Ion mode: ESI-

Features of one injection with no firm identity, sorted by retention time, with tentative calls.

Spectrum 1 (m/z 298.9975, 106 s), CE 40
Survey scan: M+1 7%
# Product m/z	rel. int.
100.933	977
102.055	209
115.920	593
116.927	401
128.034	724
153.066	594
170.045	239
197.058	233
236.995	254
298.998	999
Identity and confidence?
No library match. No confident formula.

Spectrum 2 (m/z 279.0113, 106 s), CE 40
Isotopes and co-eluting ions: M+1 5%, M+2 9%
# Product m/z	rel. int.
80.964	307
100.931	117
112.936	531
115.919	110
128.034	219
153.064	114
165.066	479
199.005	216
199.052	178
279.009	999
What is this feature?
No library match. Tentative formulas, best first: C8H11N2O5S2- (74% of fragment height). The first would be C8H12N2O5S2 as [M-H]-. If C8H11N2O5S2-: fragments: 199.052 C8H11N2O2S-, 199.005 C8H7O4S-, 165.066 C8H9N2O2-, 153.064 C7H9N2O2-, 128.034 C5H6NO3-, 112.936 HO3S2-, 80.964 HO3S-. Losses from the precursor: SO3 to 199.052.

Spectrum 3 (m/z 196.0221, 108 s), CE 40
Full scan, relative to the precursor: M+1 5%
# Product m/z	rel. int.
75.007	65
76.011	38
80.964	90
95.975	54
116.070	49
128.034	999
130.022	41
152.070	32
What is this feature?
[M-H+HCOONa]- of C5H7NO3, probably Pyroglutamic acid, O=C1CCC(C(=O)O)N1. This ion alone may not settle the call. Confidence 0.83.
Annotated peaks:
- 75.007 = C2H3O3-
- 128.034 = C5H6NO3- (loss of CHNaO2)

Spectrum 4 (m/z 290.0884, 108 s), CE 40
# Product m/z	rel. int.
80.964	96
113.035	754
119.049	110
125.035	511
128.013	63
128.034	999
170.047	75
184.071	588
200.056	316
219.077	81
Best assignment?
Best ion formula, uncertain: C11H16NO8-. The call may need more than this one scan. Confidence 0.62. The spectrum may be mixed.
Annotated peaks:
- 119.049 = C8H7O-
- 128.034 = C5H6NO3-
- 200.056 = C8H10NO5- (loss of C3H6O3)

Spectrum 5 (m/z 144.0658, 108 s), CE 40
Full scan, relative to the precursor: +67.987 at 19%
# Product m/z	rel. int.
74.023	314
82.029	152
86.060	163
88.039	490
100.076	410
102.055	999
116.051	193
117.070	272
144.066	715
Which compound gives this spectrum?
C6H10NO3-; most likely C6H11NO3 as [M-H]-. No structure assigned. Likely class: Carboxylic acids and derivatives. Confidence 0.90.
Ranked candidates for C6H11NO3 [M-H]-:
- N-Propionylalanine, CCC(=O)NC(C)C(=O)O, p=0.43
- 4-acetamidobutanoate, CC(=O)NCCCC(=O)O, p=0.03
- none of these, p=0.54
Annotated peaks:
- 74.023 = C2H4NO2- (loss of C4H6O)
- 82.029 = C4H4NO- (loss of C2H6O2)
- 86.060 = C4H8NO- (loss of C2H2O2)
- 88.039 = C3H6NO2- (loss of C3H4O)
- 100.076 = C5H10NO- (loss of CO2)
- 102.055 = C4H8NO2- (loss of C2H2O)
- 144.066 = C6H10NO3- precursor

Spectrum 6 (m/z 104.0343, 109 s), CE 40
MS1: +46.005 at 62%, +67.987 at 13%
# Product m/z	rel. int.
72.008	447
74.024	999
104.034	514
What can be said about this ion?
Best ion formula, uncertain: C3H6NO3-. Confidence 0.54.
Ranked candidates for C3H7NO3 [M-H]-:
- SERINE, NC(CO)C(=O)O, p=0.39
- none of these, p=0.61
Annotated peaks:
- 72.008 = C2H2NO2- (loss of CH4O)
- 74.024 = C2H4NO2- (loss of CH2O)
- 104.034 = C3H6NO3- precursor

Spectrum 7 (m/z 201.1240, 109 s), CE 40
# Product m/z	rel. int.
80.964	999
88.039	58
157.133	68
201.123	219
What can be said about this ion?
Best ion formula, uncertain: C9H17N2O3-. The call may need more than this one scan. Some main peaks are unassigned, so the spectrum may be mixed. The spectrum may be mixed.

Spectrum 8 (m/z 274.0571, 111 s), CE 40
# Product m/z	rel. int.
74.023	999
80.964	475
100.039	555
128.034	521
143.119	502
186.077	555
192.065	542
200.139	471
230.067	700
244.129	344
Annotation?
Best ion formula, uncertain: C10H12NO8-. The spectrum may be mixed.
